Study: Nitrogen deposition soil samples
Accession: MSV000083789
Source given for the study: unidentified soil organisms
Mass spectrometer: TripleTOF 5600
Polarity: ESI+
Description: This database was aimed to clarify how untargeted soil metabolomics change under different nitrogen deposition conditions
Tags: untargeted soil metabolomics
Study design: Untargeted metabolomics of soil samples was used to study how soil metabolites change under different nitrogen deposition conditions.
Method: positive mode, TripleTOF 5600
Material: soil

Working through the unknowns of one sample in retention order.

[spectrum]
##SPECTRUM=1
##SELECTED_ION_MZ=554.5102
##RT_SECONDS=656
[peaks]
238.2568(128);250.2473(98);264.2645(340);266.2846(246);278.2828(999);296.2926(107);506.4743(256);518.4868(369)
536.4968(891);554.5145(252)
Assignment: The ion is C34H68NO4+. A better scan would help confirm this.

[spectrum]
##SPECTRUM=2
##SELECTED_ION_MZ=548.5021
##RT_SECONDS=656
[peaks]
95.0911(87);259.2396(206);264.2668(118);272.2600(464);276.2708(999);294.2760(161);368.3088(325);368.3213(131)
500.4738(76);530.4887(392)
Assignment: Losses from the precursor: H2O to 530.4887. Formula candidates: C35H66NO3+ (score 0.95, explains 55%). If right, neutral C35H65NO3, [M+H]+. If C35H66NO3+: peaks explained: 530.4887 C35H64NO2+, 276.2708 C19H34N+, 272.2600 C16H34NO2+, 264.2668 C18H34N+. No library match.

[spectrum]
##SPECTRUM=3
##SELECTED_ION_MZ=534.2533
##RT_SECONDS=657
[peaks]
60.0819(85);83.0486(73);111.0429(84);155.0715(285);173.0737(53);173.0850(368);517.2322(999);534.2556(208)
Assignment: Low-mass fragments fit 60.0819 C3H10N+. Formula candidates: C24H40NO12+ (score 0.33, explains 93%). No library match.

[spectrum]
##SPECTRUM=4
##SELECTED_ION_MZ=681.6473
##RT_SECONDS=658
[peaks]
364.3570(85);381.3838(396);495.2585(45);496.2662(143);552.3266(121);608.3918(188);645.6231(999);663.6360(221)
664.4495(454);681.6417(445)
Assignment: The ion is C42H85N2O4+. A better scan would help confirm this.

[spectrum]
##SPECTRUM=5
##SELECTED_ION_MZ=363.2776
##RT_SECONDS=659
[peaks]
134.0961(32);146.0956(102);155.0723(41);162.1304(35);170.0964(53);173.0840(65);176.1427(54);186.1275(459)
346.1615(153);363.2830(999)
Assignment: [M+H]+ of C25H34N2; a weak lead is Bis(2,6-diisopropylphenyl)carbodiimide, CC(C)c1cccc(C(C)C)c1N=C=Nc1c(C(C)C)cccc1C(C)C or something close to it. Estimated probability 0.68.
Structure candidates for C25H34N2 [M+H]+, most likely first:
Bis(2,6-diisopropylphenyl)carbodiimide, CC(C)c1cccc(C(C)C)c1N=C=Nc1c(C(C)C)cccc1C(C)C: 39%
N,N'-bis[2,3-di(propan-2-yl)phenyl]methanediimine, CC(C)c1cccc(N=C=Nc2cccc(C(C)C)c2C(C)C)c1C(C)C: 5%
N,N'-bis[2,4-di(propan-2-yl)phenyl]methanediimine, CC(C)c1ccc(N=C=Nc2ccc(C(C)C)cc2C(C)C)c(C(C)C)c1: 5%
none of these: 51%
Peak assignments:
134.0961 C9H12N+
146.0956 C10H12N+
170.0964 C12H12N+
176.1427 C12H18N+
186.1275 C13H16N+
363.2830 C25H35N2+ precursor

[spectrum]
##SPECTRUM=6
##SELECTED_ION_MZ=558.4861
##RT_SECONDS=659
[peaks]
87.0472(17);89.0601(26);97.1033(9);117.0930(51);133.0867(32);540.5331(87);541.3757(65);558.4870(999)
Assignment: The ion is C34H65NNaO3+. This ion alone may not settle the call.

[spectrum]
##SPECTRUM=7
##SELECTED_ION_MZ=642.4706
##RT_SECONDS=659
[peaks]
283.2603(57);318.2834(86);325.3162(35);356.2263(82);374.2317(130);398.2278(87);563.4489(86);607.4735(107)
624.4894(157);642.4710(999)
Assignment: Likely formula C34H69NO6S ([M+Na]+, ion C34H69NNaO6S+). Class: Fatty Acyls. This ion alone may not settle the call. Estimated probability 0.86.
Peak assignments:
318.2834 C18H40NOS+
356.2263 C17H35NNaO3S+
374.2317 C17H37NNaO4S+
563.4489 C33H64NaO3S+
642.4710 C34H69NNaO6S+ precursor

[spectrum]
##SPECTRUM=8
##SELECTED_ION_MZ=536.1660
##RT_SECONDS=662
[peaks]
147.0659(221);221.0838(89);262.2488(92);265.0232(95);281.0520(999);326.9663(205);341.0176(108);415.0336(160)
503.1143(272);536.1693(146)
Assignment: Reads as siloxane background ion. Estimated probability 0.95.

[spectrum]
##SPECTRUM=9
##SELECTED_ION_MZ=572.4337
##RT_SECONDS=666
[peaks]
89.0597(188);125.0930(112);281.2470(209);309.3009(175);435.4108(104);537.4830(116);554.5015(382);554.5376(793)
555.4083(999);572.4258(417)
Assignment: Losses from the precursor: NH3 to 555.4083. Low-mass fragments fit 89.0597 C4H9O2+. No formula scored well. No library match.

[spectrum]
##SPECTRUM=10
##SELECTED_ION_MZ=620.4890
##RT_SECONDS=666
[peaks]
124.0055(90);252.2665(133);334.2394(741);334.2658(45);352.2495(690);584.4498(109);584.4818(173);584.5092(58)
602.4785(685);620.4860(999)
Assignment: Losses from the precursor: H2O to 602.4785. Formula candidates: C34H70NO6S+ (score 0.18, explains 84%). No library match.

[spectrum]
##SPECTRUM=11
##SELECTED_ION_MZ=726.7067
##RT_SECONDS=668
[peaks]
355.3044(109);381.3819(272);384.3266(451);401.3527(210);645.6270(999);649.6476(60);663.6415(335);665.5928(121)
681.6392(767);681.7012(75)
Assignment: Formula candidates: C49H92NO2+ (score 0.18, explains 57%). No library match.

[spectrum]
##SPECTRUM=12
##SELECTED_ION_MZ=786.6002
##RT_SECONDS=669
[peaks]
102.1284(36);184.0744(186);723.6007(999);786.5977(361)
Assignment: Tentative composition C44H85NO8P+.

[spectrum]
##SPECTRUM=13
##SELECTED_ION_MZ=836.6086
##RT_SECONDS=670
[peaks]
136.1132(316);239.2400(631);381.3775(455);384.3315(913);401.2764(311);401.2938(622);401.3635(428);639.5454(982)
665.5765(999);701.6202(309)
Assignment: Tentative composition C44H86NO13+. Estimated probability 0.51.
Peak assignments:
401.3635 C24H49O4+
665.5765 C41H77O6+

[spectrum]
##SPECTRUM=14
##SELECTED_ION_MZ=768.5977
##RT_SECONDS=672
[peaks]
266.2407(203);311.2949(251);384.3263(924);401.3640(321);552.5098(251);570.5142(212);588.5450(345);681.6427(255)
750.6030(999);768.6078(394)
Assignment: No formula scored well. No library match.

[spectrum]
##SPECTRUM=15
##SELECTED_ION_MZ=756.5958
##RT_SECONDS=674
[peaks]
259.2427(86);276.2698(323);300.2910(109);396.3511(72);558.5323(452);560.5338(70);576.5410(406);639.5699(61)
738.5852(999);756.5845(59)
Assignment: Likely formula C43H81NO9 ([M+H]+, ion C43H82NO9+). Estimated probability 0.92.
Peak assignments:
259.2427 C19H31+
276.2698 C19H34N+
300.2910 C18H38NO2+
396.3511 C24H46NO3+
738.5852 C43H80NO8+

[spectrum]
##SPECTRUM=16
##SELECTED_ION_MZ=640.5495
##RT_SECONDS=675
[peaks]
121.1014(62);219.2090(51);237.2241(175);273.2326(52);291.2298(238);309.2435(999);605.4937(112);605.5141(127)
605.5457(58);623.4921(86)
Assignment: Likely formula C38H70O6 ([M+NH4]+, ion C38H74NO6+). A better scan would help confirm this. Estimated probability 0.84.
Peak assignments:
121.1014 C9H13+
219.2090 C16H27+
291.2298 C19H31O2+
309.2435 C19H33O3+
605.5141 C38H69O5+

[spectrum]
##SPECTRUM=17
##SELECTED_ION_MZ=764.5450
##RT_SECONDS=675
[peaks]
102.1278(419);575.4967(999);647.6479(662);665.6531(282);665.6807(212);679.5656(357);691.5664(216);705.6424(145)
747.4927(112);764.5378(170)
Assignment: Tentative composition C40H79NO10P+.

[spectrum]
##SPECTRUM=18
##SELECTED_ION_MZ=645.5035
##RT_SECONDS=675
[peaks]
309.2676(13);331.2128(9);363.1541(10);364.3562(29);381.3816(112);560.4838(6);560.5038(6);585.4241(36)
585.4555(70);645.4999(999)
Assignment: Formula candidates: C35H69N2O8+ (score 0.10, explains 93%). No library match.

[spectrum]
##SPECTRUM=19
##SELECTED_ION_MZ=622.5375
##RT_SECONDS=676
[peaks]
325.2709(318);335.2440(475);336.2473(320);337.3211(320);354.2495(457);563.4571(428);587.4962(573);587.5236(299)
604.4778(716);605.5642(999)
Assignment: Tentative composition C38H72NO5+. A better scan would help confirm this.

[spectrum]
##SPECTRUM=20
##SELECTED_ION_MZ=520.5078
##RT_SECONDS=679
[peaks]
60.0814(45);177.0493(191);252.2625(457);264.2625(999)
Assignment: Tentative composition C34H66NO2+. Much of the strong signal is not assigned to this ion.

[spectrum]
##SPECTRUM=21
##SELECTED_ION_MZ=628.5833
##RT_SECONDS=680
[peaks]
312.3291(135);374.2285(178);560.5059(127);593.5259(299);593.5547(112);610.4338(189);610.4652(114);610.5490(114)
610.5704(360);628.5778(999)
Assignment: Losses from the precursor: H2O to 610.5704. No formula scored well. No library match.

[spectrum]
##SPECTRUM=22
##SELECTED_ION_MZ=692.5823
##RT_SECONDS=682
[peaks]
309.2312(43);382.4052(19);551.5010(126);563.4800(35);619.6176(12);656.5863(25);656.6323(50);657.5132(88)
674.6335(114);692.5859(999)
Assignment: Tentative composition C40H79NNaO6+. This ion alone may not settle the call.

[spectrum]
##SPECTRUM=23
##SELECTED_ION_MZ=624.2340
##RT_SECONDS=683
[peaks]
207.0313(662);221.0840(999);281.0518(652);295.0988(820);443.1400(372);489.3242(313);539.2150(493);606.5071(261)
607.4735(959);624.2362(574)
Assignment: Reads as siloxane background ion. A better scan would help confirm this. Estimated probability 0.93.

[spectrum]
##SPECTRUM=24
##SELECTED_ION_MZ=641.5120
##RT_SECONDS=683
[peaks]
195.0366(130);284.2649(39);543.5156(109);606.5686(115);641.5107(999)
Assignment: The ion is C39H70NaO5+. This ion alone may not settle the call.

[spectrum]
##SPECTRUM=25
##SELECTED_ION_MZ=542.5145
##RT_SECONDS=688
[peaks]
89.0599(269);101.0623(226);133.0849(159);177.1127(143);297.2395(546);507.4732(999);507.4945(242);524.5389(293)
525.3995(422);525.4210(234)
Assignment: Tentative composition C33H68NO4+. A better scan would help confirm this.

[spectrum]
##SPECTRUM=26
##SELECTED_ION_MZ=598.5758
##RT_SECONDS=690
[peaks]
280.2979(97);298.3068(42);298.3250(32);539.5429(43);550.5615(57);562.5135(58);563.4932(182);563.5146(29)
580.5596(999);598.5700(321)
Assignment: Tentative composition C37H76NO4+. A better scan would help confirm this.

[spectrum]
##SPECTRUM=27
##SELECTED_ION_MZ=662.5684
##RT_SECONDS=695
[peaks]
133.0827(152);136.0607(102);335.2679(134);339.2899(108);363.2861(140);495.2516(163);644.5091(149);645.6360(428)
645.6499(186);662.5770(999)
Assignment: Tentative composition C41H76NO5+.

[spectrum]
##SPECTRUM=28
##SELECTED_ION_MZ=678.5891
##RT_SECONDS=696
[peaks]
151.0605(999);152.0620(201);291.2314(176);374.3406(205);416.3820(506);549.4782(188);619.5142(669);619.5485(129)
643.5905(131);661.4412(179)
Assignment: Losses from the precursor: C3H9N to 619.5142. No formula scored well. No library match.

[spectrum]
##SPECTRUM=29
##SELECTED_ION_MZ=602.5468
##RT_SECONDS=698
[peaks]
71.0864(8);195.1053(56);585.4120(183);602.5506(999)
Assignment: The ion is C37H73NNaO3+. This ion alone may not settle the call.

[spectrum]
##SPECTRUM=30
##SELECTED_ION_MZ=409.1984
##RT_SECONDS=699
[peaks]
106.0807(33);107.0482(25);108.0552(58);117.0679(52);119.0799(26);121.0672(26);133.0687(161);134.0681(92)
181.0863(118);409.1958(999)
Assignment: The ion is C23H30NaO5+. This ion alone may not settle the call.

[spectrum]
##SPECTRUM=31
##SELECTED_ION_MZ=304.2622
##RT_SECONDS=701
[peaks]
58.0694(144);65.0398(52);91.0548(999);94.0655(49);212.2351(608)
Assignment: Low-mass fragments fit 91.0548 C7H7+, 65.0398 C5H5+. No formula scored well. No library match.

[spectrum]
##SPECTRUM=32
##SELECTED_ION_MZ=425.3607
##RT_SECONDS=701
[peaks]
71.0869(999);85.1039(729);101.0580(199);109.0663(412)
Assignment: [M+H]+ of C26H48O4; a weak lead is DINCH, CC(C)CCCCCCOC(=O)C1CCCCC1C(=O)OCCCCCCC(C)C or something close to it. Estimated probability 0.62.
Structure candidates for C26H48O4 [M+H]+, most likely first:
DINCH, CC(C)CCCCCCOC(=O)C1CCCCC1C(=O)OCCCCCCC(C)C: 48%
none of these: 52%
Peak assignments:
71.0869 C5H11+
109.0663 C7H9O+

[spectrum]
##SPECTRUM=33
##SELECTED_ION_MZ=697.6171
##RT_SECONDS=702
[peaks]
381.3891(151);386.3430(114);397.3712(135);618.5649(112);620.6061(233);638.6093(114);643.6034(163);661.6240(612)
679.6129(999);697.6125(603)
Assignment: Tentative composition C42H82NO6+. What was isolated is the M+1 isotope of that ion. Estimated probability 0.79.

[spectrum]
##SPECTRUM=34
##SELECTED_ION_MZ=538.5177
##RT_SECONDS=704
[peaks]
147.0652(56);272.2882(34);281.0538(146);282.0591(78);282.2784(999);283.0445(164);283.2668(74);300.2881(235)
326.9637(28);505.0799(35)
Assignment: The ion is C34H68NO3+. A better scan would help confirm this. Estimated probability 0.97.
Peak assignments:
282.2784 C18H36NO+
300.2881 C18H38NO2+
